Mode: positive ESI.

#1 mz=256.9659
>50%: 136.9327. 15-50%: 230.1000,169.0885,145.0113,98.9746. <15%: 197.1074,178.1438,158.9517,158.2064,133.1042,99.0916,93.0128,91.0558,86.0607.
Unknown. RT = 159 s

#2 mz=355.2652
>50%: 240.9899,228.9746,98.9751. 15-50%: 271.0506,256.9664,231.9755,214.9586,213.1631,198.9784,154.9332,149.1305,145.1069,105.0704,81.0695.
Tentative composition C24H35O2+. Much of the strong signal is not assigned to this ion. RT = 162 s

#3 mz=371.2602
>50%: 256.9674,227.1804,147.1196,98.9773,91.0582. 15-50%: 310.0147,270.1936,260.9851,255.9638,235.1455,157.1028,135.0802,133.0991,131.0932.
Tentative composition C24H35O3+. Much of the strong signal is not assigned to this ion. RT = 165 s

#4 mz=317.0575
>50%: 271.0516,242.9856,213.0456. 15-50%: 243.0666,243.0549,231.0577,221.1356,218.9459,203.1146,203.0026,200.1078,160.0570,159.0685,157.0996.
Neutral losses: CH2O2 to 271.0516, C2H2O3 to 243.0549. RT = 164 s

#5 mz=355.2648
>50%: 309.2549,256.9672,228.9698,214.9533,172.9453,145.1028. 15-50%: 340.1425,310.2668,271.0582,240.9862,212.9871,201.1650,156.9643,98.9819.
Tentative composition C24H35O2+. A better scan would help confirm this. Much of the strong signal is not assigned to this ion. RT = 163 s

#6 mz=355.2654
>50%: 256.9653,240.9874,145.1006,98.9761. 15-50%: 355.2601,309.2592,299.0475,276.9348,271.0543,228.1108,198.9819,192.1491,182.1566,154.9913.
Tentative composition C24H35O2+. Much of the strong signal is not assigned to this ion. RT = 158 s

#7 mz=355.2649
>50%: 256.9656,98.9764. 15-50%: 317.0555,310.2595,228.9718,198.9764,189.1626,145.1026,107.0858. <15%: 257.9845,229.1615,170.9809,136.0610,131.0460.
Tentative composition C24H35O2+. Much of the strong signal is not assigned to this ion. RT = 160 s

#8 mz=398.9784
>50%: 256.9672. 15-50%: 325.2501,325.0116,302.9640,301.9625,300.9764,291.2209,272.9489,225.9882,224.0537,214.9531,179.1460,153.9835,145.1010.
Small ions: 145.1010 C11H13+. RT = 160 s

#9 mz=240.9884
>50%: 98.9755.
Likely inorganic or metal-containing ion. RT = 163 s

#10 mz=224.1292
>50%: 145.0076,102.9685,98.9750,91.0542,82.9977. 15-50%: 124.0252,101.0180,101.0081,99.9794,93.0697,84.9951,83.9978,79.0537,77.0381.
Tentative composition C12H18NO3+. Much of the strong signal is not assigned to this ion. RT = 162 s

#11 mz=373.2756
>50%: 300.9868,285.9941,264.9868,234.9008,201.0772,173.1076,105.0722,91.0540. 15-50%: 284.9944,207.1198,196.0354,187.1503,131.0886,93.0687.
Tentative composition C24H37O3+. Much of the strong signal is not assigned to this ion. RT = 159 s

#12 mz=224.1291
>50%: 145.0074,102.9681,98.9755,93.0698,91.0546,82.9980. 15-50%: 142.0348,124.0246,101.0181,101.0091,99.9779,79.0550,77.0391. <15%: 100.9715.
Tentative composition C12H18NO3+. Much of the strong signal is not assigned to this ion. RT = 160 s

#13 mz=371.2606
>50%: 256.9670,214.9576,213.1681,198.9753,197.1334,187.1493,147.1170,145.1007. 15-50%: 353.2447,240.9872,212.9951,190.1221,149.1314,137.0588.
Ion formula C24H35O3+; adduct and structure open. Much of the strong signal is not assigned to this ion. RT = 160 s

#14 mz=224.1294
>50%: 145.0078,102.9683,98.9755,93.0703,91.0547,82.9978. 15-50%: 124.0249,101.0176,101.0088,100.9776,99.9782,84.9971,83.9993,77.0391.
Tentative composition C12H18NO3+. Much of the strong signal is not assigned to this ion. RT = 165 s

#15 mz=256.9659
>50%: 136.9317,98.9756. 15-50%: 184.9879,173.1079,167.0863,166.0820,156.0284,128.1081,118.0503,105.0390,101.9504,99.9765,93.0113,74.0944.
Not annotated. RT = 163 s

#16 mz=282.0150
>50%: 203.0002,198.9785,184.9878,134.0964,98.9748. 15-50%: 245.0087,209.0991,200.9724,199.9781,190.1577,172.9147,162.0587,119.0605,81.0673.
No confident match or formula. RT = 162 s

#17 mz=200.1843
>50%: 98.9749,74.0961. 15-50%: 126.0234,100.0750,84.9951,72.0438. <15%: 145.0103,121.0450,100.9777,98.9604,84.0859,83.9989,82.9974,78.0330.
No confident match or formula. RT = 164 s

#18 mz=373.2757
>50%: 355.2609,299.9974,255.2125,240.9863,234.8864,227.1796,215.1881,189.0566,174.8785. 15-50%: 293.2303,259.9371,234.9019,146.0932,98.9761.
Tentative composition C24H37O3+. Much of the strong signal is not assigned to this ion. RT = 162 s

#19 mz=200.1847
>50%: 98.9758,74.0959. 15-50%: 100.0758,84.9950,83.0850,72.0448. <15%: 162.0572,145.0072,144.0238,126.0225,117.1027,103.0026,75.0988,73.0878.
Not annotated. RT = 162 s

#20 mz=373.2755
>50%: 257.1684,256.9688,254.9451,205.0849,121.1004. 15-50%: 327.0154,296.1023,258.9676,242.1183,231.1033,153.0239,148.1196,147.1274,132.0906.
Tentative composition C24H37O3+. A better scan would help confirm this. Much of the strong signal is not assigned to this ion. RT = 165 s

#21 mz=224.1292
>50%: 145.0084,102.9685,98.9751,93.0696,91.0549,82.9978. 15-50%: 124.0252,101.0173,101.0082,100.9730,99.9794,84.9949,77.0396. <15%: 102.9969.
Tentative composition C12H18NO3+. Much of the strong signal is not assigned to this ion. RT = 163 s

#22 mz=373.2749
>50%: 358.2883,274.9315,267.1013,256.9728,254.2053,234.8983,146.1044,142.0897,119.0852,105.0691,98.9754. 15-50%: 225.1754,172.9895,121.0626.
Tentative composition C24H37O3+. A better scan would help confirm this. Much of the strong signal is not assigned to this ion. RT = 160 s

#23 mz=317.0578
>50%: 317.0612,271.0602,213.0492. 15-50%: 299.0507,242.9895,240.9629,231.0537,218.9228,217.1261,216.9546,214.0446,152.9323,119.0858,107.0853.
Small ions: 119.0858 C9H11+, 107.0853 C8H11+. RT = 162 s

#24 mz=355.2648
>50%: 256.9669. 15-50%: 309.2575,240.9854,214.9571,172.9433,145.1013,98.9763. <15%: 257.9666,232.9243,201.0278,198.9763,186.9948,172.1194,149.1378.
Tentative composition C24H35O2+. A better scan would help confirm this. Much of the strong signal is not assigned to this ion. RT = 165 s

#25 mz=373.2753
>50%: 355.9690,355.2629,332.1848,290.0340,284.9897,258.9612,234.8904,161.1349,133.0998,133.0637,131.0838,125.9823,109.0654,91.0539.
Tentative composition C24H37O3+. Much of the strong signal is not assigned to this ion. RT = 164 s

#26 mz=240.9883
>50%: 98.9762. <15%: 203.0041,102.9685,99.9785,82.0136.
Likely inorganic or metal-containing ion. RT = 160 s

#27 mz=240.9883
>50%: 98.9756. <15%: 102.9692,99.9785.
Likely inorganic or metal-containing ion. RT = 165 s

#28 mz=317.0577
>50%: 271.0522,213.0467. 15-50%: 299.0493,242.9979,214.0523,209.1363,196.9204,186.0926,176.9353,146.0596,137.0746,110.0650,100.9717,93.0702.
Neutral losses: CH2O2 to 271.0522. Small ions: 93.0702 C7H9+. RT = 160 s

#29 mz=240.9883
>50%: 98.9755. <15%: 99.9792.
Likely inorganic or metal-containing ion. RT = 161 s
